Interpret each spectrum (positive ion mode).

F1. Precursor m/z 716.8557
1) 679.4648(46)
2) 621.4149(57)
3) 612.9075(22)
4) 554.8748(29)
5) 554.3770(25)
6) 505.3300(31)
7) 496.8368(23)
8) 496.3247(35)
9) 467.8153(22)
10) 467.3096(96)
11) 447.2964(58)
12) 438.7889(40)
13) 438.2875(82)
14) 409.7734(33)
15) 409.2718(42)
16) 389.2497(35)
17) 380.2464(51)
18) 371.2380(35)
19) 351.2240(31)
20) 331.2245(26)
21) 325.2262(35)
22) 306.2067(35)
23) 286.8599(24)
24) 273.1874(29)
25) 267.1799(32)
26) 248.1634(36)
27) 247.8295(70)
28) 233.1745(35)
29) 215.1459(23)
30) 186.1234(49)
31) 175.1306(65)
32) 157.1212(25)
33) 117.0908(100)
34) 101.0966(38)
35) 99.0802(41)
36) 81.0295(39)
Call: Fragments with one fitting formula: 101.0966 C6H13O+. tR 11.0 min.

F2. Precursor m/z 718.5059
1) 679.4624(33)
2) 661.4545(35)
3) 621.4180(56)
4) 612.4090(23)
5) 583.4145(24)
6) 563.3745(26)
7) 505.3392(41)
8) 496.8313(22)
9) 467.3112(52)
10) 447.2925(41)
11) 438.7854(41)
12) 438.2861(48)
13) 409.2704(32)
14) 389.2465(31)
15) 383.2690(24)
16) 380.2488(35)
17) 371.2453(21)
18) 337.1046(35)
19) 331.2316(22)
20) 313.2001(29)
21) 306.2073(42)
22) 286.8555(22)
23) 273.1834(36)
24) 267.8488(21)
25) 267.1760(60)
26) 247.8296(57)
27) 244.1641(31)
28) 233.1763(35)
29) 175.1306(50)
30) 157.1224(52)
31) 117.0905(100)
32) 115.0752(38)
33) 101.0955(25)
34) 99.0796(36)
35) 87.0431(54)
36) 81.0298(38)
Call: Fragments with one fitting formula: 157.1224 C9H17O2+, 87.0431 C4H7O2+. tR 10.9 min.

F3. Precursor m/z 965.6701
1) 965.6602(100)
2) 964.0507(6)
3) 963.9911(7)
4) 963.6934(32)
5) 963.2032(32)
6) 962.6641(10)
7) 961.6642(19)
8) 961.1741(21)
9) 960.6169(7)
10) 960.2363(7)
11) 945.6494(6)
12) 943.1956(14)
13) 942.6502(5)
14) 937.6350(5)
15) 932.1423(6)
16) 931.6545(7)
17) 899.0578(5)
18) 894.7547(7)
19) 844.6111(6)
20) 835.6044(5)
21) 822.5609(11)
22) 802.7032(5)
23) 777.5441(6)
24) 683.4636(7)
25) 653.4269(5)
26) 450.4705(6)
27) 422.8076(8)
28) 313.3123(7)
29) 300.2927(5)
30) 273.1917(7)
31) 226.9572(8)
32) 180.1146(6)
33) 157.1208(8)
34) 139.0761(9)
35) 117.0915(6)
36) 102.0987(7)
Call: Neutral losses: C2H4 to 937.6350. Fragments with one fitting formula: 139.0761 C8H11O2+, 117.0915 C6H13O2+. tR 10.7 min.

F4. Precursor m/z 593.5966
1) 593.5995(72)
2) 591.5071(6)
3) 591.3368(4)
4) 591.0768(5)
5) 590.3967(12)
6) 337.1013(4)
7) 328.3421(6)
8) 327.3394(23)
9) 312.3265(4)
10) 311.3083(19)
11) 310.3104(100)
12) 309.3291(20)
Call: Tentatively CCCCCCCCCCCCCCCCCC(=O)NCCNC(=O)CCCCCCCCCCCCCCCCC or a related isomer (C38H76N2O2, [M+H]+). A better scan would help confirm this. Estimated probability 0.63. tR 10.9 min.
Structure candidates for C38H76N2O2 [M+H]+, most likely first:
  CCCCCCCCCCCCCCCCCC(=O)NCCNC(=O)CCCCCCCCCCCCCCCCC 0.63
  CC(C)CCCCCCCCCCCCCCC(=O)NCCNC(=O)CCCCCCCCCCCCCCC(C)C 0.04
  none of these 0.33
Assigned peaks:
  310.3104 C20H40NO+
  312.3265 C20H42NO+
  593.5995 C38H77N2O2+ (precursor)

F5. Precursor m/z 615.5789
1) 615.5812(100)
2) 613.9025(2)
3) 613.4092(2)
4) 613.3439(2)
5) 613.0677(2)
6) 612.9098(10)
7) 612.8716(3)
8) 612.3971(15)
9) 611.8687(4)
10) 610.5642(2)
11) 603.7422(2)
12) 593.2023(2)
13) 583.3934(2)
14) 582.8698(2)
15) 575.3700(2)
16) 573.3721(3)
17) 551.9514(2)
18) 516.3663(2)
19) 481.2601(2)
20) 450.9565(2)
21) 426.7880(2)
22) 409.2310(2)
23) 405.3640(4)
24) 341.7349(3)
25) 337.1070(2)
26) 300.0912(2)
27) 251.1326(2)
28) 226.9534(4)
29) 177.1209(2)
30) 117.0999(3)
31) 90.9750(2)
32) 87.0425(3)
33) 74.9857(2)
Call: Ion formula probably C38H76N2NaO2+. This ion alone may not settle the call. tR 10.8 min.

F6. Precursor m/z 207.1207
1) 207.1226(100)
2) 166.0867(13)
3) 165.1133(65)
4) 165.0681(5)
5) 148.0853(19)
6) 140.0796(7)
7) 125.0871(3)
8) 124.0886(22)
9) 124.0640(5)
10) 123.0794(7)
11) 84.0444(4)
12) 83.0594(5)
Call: Fragments with one fitting formula: 84.0444 C4H6NO+, 83.0594 C4H7N2+. tR 10.8 min.

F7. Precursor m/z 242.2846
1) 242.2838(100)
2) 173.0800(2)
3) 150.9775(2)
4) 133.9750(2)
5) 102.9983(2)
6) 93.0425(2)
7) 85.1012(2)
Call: Ion formula probably C16H36N+. tR 10.8 min.

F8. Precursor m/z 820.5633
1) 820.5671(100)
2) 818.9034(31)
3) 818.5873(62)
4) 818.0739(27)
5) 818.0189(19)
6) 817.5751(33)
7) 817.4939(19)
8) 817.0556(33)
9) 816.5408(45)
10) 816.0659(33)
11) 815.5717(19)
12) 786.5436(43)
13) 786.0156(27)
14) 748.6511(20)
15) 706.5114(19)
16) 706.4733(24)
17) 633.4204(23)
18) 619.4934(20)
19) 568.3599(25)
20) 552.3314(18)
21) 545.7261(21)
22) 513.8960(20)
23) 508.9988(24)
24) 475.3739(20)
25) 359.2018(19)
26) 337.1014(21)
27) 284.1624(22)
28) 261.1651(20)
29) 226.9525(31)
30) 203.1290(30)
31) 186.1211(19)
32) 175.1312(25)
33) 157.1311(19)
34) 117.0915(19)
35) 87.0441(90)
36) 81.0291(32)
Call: Fragments with one fitting formula: 117.0915 C6H13O2+, 87.0441 C4H7O2+. tR 10.7 min.

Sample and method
Organism or sample type: Homo sapiens
MS platform: maXis
Sample: material: feces
Project: Danone fermentation study
Repository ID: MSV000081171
